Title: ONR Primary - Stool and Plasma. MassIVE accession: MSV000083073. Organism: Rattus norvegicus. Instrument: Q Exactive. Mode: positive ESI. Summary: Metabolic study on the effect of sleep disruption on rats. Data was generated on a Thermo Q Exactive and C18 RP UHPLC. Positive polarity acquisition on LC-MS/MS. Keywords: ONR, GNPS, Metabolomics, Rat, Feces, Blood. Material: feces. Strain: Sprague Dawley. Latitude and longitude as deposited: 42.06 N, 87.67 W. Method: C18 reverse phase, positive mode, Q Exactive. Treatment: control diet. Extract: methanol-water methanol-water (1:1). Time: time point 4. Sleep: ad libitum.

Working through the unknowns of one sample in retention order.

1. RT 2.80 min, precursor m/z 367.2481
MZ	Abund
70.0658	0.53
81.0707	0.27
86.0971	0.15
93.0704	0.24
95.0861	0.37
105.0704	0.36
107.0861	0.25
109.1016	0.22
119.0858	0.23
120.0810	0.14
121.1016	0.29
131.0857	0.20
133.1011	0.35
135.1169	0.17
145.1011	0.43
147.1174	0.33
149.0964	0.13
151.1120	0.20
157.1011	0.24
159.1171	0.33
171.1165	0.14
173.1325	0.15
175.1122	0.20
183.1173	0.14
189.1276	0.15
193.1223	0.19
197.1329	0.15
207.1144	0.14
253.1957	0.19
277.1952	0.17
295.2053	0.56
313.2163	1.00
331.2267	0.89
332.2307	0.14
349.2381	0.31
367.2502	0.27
Losses from the precursor: H2O to 349.2381, 2 H2O to 331.2267, 3 H2O to 313.2163. Low-mass fragments fit 173.1325 C13H17+, 159.1171 C12H15+, 157.1011 C12H13+, 151.1120 C10H15O+, 149.0964 C10H13O+, 147.1174 C11H15+, 145.1011 C11H13+, 135.1169 C10H15+, 133.1011 C10H13+, 131.0857 C10H11+, 121.1016 C9H13+, 120.0810 C8H10N+, 119.0858 C9H11+, 109.1016 C8H13+, 107.0861 C8H11+, 105.0704 C8H9+, 95.0861 C7H11+, 93.0704 C7H9+, 86.0971 C5H12N+, 70.0658 C4H8N+. Often a marker: 70.0658 (proline immonium); isomers are possible. No formula scored well. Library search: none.

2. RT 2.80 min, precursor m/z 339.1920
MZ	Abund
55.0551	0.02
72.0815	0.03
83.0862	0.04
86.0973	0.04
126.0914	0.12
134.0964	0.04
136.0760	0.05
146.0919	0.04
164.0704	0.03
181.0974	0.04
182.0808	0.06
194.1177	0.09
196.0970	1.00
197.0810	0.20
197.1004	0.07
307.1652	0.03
Low-mass fragments fit 126.0914 C7H12NO+. Candidate ion formulas, none certain: C17H27N2O5+ (74% of fragment height). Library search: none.

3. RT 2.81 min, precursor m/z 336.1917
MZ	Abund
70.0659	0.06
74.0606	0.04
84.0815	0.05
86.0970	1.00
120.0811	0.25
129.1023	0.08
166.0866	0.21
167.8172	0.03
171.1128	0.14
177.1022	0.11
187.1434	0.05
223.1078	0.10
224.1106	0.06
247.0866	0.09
[M+H]+ of C17H25N3O4; a weak lead is Ile-Gly-Phe, CCC(C)C(N)C(=O)NCC(=O)NC(Cc1ccccc1)C(=O)O or something close to it. Likely class: Polypeptides. (p = 0.59).
Possible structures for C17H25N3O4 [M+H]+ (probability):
Ile-Gly-Phe, CCC(C)C(N)C(=O)NCC(=O)NC(Cc1ccccc1)C(=O)O, p=59%
Leu-Gly-Phe, CC(C)CC(N)C(=O)NCC(=O)NC(Cc1ccccc1)C(=O)O, p=15%
something else, p=26%
Assigned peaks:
70.0659: C4H8N+
84.0815: C5H10N+
86.0970: C5H12N+
120.0811: C8H10N+
129.1023: C6H13N2O+
166.0866: C9H12NO2+
171.1128: C8H15N2O2+
177.1022: C10H13N2O+
223.1078: C11H15N2O3+

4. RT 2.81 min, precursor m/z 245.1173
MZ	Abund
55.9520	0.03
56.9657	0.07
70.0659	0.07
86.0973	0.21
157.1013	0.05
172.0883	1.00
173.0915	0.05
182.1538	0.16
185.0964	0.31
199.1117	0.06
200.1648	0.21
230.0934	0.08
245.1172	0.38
Losses from the precursor: C2H4O2 to 185.0964. Low-mass fragments fit 157.1013 C12H13+, 70.0659 C4H8N+. No formula scored well. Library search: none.

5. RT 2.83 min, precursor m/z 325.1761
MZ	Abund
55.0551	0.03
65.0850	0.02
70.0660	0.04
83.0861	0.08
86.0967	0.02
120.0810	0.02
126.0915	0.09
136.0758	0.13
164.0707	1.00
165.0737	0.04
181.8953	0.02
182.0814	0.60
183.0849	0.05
Ion formula probably C16H25N2O5+. This spectrum alone may not be enough to confirm it. (p = 0.67).
Assigned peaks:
83.0861: C6H11+
126.0915: C7H12NO+
136.0758: C8H10NO+
164.0707: C9H10NO2+
182.0814: C9H12NO3+

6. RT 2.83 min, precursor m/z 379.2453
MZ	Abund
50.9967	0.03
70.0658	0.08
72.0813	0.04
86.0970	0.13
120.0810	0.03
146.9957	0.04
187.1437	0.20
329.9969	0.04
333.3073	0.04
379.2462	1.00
Ion formula probably C17H35N2O7+. May be an in-source fragment. (p = 0.66).
Assigned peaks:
70.0658: C4H8N+
72.0813: C4H10N+
86.0970: C5H12N+
120.0810: C8H10N+
187.1437: C9H19N2O2+
379.2462: C17H35N2O7+ (precursor)

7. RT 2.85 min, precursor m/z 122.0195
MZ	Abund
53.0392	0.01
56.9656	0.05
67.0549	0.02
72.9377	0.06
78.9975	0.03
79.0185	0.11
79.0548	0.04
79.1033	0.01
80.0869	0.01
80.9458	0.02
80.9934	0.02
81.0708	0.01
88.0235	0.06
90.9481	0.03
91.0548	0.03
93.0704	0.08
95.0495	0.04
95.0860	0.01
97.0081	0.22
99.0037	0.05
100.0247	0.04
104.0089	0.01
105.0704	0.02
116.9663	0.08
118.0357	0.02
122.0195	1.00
No formula scored well. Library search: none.

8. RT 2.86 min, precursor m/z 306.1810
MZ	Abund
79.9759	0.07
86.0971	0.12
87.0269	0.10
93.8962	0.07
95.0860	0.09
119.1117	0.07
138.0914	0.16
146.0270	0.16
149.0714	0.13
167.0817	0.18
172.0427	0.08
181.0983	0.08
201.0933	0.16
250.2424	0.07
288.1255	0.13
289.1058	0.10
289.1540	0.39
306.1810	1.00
Ion formula probably C16H24N3O3+. A better scan would help confirm this.

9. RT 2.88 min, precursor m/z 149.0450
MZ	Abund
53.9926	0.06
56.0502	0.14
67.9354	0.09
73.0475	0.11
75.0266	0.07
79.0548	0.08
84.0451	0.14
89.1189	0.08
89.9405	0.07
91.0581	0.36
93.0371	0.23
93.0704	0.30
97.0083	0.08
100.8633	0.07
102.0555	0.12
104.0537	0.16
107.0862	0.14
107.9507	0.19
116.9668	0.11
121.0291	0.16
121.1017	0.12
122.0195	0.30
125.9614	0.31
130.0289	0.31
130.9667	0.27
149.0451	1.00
Low-mass fragments fit 84.0451 C4H6NO+, 79.0548 C6H7+. Often a marker: 84.0451 (glutamate or glutamine fragment); isomers are possible. No formula scored well. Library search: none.

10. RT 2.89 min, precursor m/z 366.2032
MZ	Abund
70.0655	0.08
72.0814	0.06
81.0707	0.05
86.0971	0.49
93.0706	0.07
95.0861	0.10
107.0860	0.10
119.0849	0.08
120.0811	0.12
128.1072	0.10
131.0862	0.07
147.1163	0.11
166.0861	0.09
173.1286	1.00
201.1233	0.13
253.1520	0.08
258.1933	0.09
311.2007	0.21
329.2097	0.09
C18H28N3O5+; most likely C18H27N3O5 as [M+H]+. No structure assigned. Likely class: Polypeptides. (p = 0.97).
Possible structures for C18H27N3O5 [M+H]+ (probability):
Ser-Leu-Phe, CC(C)CC(NC(=O)C(N)CO)C(=O)NC(Cc1ccccc1)C(=O)O, p=11%
Leu-Ser-Phe, CC(C)CC(N)C(=O)NC(CO)C(=O)NC(Cc1ccccc1)C(=O)O, p=4%
something else, p=85%
Assigned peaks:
70.0655: C4H8N+
72.0814: C4H10N+
81.0707: C6H9+
86.0971: C5H12N+
93.0706: C7H9+
95.0861: C7H11+
107.0860: C8H11+
119.0849: C9H11+
120.0811: C8H10N+
128.1072: C7H14NO+
131.0862: C10H11+
147.1163: C11H15+
166.0861: C9H12NO2+
173.1286: C8H17N2O2+
201.1233: C9H17N2O3+

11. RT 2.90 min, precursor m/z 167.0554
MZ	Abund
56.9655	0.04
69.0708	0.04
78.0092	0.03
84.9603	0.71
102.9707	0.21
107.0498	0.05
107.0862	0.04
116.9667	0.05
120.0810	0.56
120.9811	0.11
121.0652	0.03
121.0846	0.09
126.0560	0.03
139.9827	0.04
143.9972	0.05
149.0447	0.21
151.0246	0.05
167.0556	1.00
Losses from the precursor: H2O to 149.0447. Low-mass fragments fit 149.0447 C5H9O5+. No formula scored well. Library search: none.

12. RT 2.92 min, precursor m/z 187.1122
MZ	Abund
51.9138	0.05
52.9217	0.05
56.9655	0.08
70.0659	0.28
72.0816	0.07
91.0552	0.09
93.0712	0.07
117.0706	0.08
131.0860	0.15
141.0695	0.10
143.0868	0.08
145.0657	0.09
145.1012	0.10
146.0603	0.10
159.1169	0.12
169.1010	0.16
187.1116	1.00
Losses from the precursor: H2O to 169.1010, CO to 159.1169, C2H2O to 145.1012, C3H6 to 145.0657. Low-mass fragments fit 169.1010 C13H13+, 159.1169 C12H15+, 145.1012 C11H13+, 131.0860 C10H11+, 117.0706 C9H9+. No formula scored well. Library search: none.

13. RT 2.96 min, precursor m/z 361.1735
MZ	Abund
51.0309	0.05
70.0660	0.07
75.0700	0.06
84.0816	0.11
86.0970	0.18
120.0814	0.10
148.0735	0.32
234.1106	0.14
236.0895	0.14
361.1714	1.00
Low-mass fragments fit 120.0814 C8H10N+, 86.0970 C5H12N+, 84.0816 C5H10N+. Often a marker: 120.0814 (phenylalanine immonium), 86.0970 (leucine or isoleucine immonium), 84.0816 (lysine or pipecolate immonium); isomers are possible. Candidate ion formulas, none certain: C17H26N2NaO5+ (76% of fragment height). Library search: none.

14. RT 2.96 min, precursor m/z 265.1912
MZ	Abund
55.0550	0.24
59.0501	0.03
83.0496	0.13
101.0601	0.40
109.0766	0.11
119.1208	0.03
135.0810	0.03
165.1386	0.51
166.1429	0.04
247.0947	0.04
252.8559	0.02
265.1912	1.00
Ion formula probably C15H25N2O2+. (p = 0.63).
Assigned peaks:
55.0550: C4H7+
59.0501: C3H7O+
83.0496: C5H7O+
101.0601: C5H9O2+
109.0766: C6H9N2+
135.0810: C9H11O+
165.1386: C10H17N2+
265.1912: C15H25N2O2+ (precursor)

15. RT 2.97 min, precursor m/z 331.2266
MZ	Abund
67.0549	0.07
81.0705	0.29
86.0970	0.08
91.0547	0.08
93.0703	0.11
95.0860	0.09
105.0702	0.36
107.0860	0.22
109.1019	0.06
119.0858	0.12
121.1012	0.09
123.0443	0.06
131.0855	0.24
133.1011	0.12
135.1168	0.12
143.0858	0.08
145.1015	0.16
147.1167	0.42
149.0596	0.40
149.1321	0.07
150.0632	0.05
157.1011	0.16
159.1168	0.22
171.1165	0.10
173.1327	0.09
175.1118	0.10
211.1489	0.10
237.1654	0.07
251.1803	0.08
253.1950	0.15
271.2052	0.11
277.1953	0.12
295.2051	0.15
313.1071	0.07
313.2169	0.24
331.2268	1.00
Losses from the precursor: H2O to 313.2169, 2 H2O to 295.2051, 3 H2O to 277.1953, C2H4O2 to 271.2052. Low-mass fragments fit 173.1327 C13H17+, 159.1168 C12H15+, 157.1011 C12H13+, 147.1167 C11H15+, 145.1015 C11H13+, 143.0858 C11H11+, 135.1168 C10H15+, 133.1011 C10H13+, 131.0855 C10H11+, 123.0443 C7H7O2+, 121.1012 C9H13+, 119.0858 C9H11+, 109.1019 C8H13+, 107.0860 C8H11+, 105.0702 C8H9+, 95.0860 C7H11+, 93.0703 C7H9+, 91.0547 C7H7+, 86.0970 C5H12N+, 81.0705 C6H9+, 67.0549 C5H7+. Often a marker: 91.0547 (benzyl or tropylium), 86.0970 (leucine or isoleucine immonium); isomers are possible. No formula scored well. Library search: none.

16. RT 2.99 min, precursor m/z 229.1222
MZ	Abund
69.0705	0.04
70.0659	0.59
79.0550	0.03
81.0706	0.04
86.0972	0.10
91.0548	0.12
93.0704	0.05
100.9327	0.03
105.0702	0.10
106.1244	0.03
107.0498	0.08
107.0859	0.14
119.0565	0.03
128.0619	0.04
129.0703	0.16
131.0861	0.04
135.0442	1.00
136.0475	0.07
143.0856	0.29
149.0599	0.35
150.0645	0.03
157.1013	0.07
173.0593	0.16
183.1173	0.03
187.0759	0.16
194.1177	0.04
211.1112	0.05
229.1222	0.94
Losses from the precursor: C3H6 to 187.0759, C4H8 to 173.0593. Low-mass fragments fit 157.1013 C12H13+, 143.0856 C11H11+, 129.0703 C10H9+, 107.0859 C8H11+, 107.0498 C7H7O+, 105.0702 C8H9+, 93.0704 C7H9+, 91.0548 C7H7+, 86.0972 C5H12N+, 70.0659 C4H8N+. Often a marker: 70.0659 (proline immonium); isomers are possible. No formula scored well. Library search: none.
